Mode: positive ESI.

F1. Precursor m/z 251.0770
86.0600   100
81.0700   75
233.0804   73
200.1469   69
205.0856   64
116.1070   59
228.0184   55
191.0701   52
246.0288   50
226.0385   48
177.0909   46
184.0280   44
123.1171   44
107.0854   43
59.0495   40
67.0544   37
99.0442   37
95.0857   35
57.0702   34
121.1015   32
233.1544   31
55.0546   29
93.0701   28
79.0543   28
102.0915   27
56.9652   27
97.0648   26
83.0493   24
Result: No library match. Formula: undetermined. By mass alone: 99.0442 C5H7O2+, 86.0600 C4H8NO+, 83.0493 C5H7O+, 59.0495 C3H7O+, 57.0702 C4H9+, 55.0546 C4H7+. RT = 61 s

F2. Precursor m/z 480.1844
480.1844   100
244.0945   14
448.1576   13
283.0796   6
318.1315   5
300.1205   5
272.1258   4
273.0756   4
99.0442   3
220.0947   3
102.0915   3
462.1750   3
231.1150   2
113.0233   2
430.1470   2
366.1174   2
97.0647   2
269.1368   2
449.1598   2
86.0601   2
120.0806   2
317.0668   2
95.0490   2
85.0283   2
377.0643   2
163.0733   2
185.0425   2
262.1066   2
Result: C21H31NNaO10+; most likely C21H31NO10 as [M+Na]+. No structure assigned. Estimated probability 0.89. RT = 217 s.
Peak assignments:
- 85.0283 C4H5O2+
- 86.0601 C4H8NO+
- 95.0490 C6H7O+
- 97.0647 C6H9O+
- 99.0442 C5H7O2+
- 102.0915 C5H12NO+
- 113.0233 C5H5O3+
- 120.0806 C8H10N+
- 163.0733 C8H12NaO2+
- 185.0425 C6H10NaO5+
- 220.0947 C10H15NNaO3+
- 244.0945 C12H15NNaO3+
- 262.1066 C14H16NO4+
- 269.1368 C12H22NaO5+
- 272.1258 C14H19NNaO3+
- 283.0796 C11H16NaO7+
- 300.1205 C15H19NNaO4+
- 318.1315 C15H21NNaO5+
- 448.1576 C20H27NNaO9+
- 462.1750 C21H29NNaO9+
- 480.1844 C21H31NNaO10+ precursor

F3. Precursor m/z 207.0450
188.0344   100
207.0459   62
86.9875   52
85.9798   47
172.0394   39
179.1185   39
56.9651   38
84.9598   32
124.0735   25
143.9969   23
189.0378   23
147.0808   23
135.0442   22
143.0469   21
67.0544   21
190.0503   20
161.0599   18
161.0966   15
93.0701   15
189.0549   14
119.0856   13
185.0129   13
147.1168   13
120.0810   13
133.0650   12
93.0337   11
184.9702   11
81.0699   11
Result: Likely calcium adduct ion: CaC5H14N3OCl+. Estimated probability 0.55. RT = 89 s

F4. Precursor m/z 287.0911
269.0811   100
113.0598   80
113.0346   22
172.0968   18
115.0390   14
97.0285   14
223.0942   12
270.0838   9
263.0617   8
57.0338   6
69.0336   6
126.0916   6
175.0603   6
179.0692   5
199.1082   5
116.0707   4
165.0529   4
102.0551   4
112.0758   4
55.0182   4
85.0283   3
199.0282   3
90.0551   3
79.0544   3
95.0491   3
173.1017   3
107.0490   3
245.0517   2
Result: Tentative composition C16H15O5+. Estimated probability 0.80. RT = 33 s.
Peak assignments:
- 57.0338 C3H5O+
- 69.0336 C4H5O+
- 97.0285 C5H5O2+
- 113.0598 C6H9O2+
- 115.0390 C5H7O3+
- 269.0811 C16H13O4+

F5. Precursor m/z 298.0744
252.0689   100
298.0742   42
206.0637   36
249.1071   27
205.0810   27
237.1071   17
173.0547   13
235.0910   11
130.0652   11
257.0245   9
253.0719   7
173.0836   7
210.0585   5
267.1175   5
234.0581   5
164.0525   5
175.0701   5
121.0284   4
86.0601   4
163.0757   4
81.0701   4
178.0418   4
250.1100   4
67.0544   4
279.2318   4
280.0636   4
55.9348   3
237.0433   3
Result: C13H16NO5S+; most likely C13H15NO5S as [M+H]+. No structure assigned. Estimated probability 0.86. RT = 86 s.
Peak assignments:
- 86.0601 C4H8NO+
- 121.0284 C7H5O2+
- 130.0652 C9H8N+
- 164.0525 C9H10NS+
- 206.0637 C11H12NOS+
- 210.0585 C10H12NO2S+
- 234.0581 C12H12NO2S+
- 252.0689 C12H14NO3S+
- 298.0742 C13H16NO5S+ precursor

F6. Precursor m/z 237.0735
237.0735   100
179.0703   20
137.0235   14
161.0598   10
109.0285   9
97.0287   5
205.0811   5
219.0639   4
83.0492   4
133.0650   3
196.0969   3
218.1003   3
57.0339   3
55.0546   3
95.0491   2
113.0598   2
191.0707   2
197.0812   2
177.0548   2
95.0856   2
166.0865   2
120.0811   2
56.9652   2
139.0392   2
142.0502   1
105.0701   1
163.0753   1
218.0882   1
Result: C10H14NaO5+; most likely C10H14O5 as [M+Na]+. No structure assigned. Estimated probability 0.76. RT = 51 s.
Peak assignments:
- 55.0546 C4H7+
- 57.0339 C3H5O+
- 83.0492 C5H7O+
- 95.0491 C6H7O+
- 95.0856 C7H11+
- 97.0287 C5H5O2+
- 105.0701 C8H9+
- 109.0285 C6H5O2+
- 113.0598 C6H9O2+
- 133.0650 C9H9O+
- 137.0235 C7H5O3+
- 139.0392 C7H7O3+
- 161.0598 C10H9O2+
- 163.0753 C10H11O2+
- 177.0548 C10H9O3+
- 179.0703 C10H11O3+
- 197.0812 C10H13O4+
- 237.0735 C10H14NaO5+ precursor

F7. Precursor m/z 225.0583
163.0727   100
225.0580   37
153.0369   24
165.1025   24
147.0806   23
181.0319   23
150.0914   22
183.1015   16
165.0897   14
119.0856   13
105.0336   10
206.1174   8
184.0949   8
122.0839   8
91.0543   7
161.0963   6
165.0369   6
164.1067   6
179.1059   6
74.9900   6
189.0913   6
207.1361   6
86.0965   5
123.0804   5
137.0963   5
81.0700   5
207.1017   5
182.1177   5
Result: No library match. Formula: undetermined. By mass alone: 137.0963 C9H13O+, 123.0804 C8H11O+, 119.0856 C9H11+, 91.0543 C7H7+, 81.0700 C6H9+. RT = 195 s

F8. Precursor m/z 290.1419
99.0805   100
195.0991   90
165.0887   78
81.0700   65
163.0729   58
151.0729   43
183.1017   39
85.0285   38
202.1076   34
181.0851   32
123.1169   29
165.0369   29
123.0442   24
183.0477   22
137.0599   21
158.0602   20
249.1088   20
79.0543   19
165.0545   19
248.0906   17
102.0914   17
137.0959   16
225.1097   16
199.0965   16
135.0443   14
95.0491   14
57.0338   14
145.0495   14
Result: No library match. Formula: undetermined. By mass alone: 145.0495 C6H9O4+, 137.0959 C9H13O+, 123.1169 C9H15+, 102.0914 C5H12NO+, 99.0805 C6H11O+, 95.0491 C6H7O+, 85.0285 C4H5O2+, 81.0700 C6H9+, 79.0543 C6H7+, 57.0338 C3H5O+. RT = 172 s

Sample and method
Organism or sample type: Alternaria
MS platform: Q Exactive
Run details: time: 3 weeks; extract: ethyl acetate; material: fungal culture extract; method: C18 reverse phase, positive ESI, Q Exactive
Title: Chemical and Genetic Fungal Diversity
